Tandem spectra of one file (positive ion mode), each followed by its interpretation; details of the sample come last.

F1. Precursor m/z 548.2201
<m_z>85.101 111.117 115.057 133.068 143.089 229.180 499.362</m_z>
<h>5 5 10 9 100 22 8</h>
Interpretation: Reads as siloxane background ion. A better scan would help confirm this. (p = 0.93). Observed at 690 s.

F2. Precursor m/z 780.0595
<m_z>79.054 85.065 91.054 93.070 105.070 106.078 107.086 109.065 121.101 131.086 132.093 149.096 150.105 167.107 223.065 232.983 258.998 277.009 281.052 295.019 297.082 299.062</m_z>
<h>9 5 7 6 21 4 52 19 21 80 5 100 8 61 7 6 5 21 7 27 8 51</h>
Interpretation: Small ions: 149.096 C10H13O+, 131.086 C10H11+, 107.086 C8H11+. Observed at 691 s.

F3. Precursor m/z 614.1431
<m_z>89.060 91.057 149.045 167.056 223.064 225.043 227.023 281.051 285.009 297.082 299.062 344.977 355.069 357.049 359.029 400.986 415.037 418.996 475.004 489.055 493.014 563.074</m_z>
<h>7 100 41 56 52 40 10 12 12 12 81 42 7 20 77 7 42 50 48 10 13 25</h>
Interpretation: Small ions: 149.045 C5H9O5+, 89.060 C4H9O2+. Observed at 695 s.

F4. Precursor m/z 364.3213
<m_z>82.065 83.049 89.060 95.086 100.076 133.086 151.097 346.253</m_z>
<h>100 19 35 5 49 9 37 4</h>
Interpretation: Ion formula C23H42NO2+; adduct and structure open. A better scan would help confirm this. (p = 0.97). Observed at 695 s.

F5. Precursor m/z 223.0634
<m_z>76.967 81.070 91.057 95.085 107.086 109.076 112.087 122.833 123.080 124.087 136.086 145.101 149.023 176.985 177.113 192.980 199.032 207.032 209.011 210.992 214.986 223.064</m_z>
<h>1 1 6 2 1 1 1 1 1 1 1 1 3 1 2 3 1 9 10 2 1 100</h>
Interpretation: Small ions: 136.086 C7H10N3+, 95.085 C7H11+, 81.070 C6H9+. Observed at 696 s.

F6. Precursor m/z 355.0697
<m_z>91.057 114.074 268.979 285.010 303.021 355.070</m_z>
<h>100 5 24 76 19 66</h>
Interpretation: Reads as siloxane background ion. (p = 0.95). Observed at 697 s.

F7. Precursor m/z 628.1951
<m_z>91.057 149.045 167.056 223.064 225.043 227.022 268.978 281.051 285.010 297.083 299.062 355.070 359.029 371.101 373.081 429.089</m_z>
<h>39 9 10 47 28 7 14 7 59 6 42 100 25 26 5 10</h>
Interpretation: Reads as siloxane background ion. (p = 0.95). Observed at 697 s.

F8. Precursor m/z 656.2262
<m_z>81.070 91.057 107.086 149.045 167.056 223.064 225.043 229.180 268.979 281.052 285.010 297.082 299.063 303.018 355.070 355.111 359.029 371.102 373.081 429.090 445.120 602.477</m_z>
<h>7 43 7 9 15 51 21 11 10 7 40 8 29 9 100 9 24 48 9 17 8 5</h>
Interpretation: Reads as siloxane background ion. (p = 0.95). Observed at 698 s.

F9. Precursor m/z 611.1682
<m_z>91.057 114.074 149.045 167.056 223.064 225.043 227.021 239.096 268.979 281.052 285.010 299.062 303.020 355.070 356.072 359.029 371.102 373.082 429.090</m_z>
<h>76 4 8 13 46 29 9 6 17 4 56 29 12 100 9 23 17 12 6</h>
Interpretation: Reads as siloxane background ion. (p = 0.95). Observed at 698 s.

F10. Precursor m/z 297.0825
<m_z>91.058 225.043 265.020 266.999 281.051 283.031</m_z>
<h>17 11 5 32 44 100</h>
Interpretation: Likely iron adduct ion: FeC10H25O4S+. (p = 0.68). Observed at 699 s.

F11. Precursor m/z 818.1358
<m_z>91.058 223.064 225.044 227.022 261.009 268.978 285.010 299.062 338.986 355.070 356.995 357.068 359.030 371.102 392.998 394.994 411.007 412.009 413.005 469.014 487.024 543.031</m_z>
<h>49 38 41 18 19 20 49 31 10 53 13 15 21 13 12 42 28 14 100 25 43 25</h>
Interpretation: Reads as siloxane background ion. A better scan would help confirm this. (p = 0.93). Observed at 699 s.

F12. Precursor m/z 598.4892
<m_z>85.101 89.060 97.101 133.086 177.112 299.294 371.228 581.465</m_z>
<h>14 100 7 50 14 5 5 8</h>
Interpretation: Fragments: 581.465 C31H65O9+, 299.294 C19H39O2+, 97.101 C7H13+, 85.101 C6H13+. [M+NH4]+ of C31H64O9; a weak lead is CCCCCCCCCCCCCCCOCCOCCOCCOCCOCCOCCOCCOCCO or something close to it. Likely class: Organooxygen compounds. (p = 0.68). Observed at 700 s.
Possible structures for C31H64O9 [M+NH4]+ (probability): CCCCCCCCCCCCCCCOCCOCCOCCOCCOCCOCCOCCOCCO, p=68%; not listed, p=32%

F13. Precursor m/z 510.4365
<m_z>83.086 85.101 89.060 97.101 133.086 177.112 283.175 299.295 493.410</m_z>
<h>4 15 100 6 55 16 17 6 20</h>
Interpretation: Losses from the precursor: NH3 to 493.410. [M+NH4]+ of C27H56O7; a weak lead is CCCCCCCCCCCCCCCOCCOCCOCCOCCOCCOCCO or something close to it. Likely class: Organooxygen compounds. (p = 0.51). Observed at 701 s.
Possible structures for C27H56O7 [M+NH4]+ (probability): CCCCCCCCCCCCCCCOCCOCCOCCOCCOCCOCCO, p=51%; not listed, p=49%

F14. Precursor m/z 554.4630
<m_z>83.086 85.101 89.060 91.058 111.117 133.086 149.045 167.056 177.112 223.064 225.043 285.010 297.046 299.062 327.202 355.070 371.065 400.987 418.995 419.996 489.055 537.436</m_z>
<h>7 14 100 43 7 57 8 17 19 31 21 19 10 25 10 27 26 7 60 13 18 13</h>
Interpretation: Losses from the precursor: NH3 to 537.436. Main product ions: 167.056 C5H11O6+, 85.101 C6H13+. [M+NH4]+ of C29H60O8; a weak lead is CCCCCCCCCCCCCCCOCCOCCOCCOCCOCCOCCOCCO or something close to it. Observed at 701 s.

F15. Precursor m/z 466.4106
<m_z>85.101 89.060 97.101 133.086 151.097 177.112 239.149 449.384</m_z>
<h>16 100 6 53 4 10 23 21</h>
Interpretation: Losses from the precursor: NH3 to 449.384. Peaks explained: 449.384 C25H53O6+, 239.149 C10H23O6+, 151.097 C6H15O4+, 97.101 C7H13+, 85.101 C6H13+. [M+NH4]+ of C25H52O6; a weak lead is CCCCCCCCCCCCCCCOCCOCCOCCOCCOCCO or something close to it. Likely class: Organooxygen compounds. (p = 0.54). Observed at 702 s.
Possible structures for C25H52O6 [M+NH4]+ (probability): CCCCCCCCCCCCCCCOCCOCCOCCOCCOCCO, p=54%; not listed, p=46%

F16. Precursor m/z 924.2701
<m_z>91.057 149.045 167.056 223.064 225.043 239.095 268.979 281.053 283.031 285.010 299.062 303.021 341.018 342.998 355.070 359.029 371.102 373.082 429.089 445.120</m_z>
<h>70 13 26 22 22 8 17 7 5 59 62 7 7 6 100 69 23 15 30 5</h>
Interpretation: Reads as siloxane background ion. (p = 0.95). Observed at 702 s.

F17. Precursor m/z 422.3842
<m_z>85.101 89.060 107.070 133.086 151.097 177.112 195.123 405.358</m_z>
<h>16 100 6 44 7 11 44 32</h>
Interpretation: Losses from the precursor: NH3 to 405.358. Fragments: 405.358 C23H49O5+, 195.123 C8H19O5+, 151.097 C6H15O4+, 85.101 C6H13+. [M+NH4]+ of C23H48O5; a weak lead is 2-[2-[2-(2-pentadecoxyethoxy)ethoxy]ethoxy]ethanol, CCCCCCCCCCCCCCCOCCOCCOCCOCCO or something close to it. Likely class: Organooxygen compounds. (p = 0.56). Observed at 703 s.
Possible structures for C23H48O5 [M+NH4]+ (probability): 2-[2-[2-(2-pentadecoxyethoxy)ethoxy]ethoxy]ethanol, CCCCCCCCCCCCCCCOCCOCCOCCOCCO, p=56%; not listed, p=44%

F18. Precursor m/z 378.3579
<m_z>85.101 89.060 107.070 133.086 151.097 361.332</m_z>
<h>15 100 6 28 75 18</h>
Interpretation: Losses from the precursor: NH3 to 361.332. [M+NH4]+ of C21H44O4; a weak lead is 2-[2-(2-pentadecoxyethoxy)ethoxy]ethanol, CCCCCCCCCCCCCCCOCCOCCOCCO or something close to it. Likely class: Organooxygen compounds. (p = 0.66). Observed at 703 s.
Possible structures for C21H44O4 [M+NH4]+ (probability): 2-[2-(2-pentadecoxyethoxy)ethoxy]ethanol, CCCCCCCCCCCCCCCOCCOCCOCCO, p=66%; not listed, p=34%

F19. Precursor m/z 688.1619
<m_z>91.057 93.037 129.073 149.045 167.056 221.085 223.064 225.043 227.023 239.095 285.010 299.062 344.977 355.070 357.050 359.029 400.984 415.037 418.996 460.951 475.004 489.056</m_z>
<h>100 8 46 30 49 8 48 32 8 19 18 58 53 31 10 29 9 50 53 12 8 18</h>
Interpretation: Reads as siloxane background ion. (p = 0.95). Observed at 704 s.

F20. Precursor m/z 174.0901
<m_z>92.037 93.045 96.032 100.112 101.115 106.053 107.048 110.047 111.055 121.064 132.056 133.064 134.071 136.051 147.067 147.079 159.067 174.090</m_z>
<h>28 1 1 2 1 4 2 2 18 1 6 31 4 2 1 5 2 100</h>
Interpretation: Losses from the precursor: HCN to 147.079. Small ions: 134.071 C7H8N3+, 132.056 C7H6N3+, 100.112 C6H14N+. Observed at 705 s.

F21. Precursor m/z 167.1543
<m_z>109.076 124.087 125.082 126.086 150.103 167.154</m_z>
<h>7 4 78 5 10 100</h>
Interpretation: Tentative composition C10H19N2+. The call may need more than this one scan. Observed at 705 s.

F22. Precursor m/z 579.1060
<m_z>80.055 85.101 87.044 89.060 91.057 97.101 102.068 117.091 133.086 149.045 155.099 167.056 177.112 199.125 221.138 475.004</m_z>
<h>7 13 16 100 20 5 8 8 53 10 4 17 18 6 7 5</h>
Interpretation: Reads as siloxane background ion. A better scan would help confirm this. (p = 0.93). Observed at 706 s.

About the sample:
Source given for the study: environmental samples
MS platform: Q Exactive
Study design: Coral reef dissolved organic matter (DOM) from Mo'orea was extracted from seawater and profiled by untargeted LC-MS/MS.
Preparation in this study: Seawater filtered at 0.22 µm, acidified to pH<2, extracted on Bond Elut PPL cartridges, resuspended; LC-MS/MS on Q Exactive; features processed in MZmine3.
Method: Q Exactive LC-MS/MS, PPL extract
Setting: coral reef, Mo'orea
Material: seawater DOM (PPL extract)
Data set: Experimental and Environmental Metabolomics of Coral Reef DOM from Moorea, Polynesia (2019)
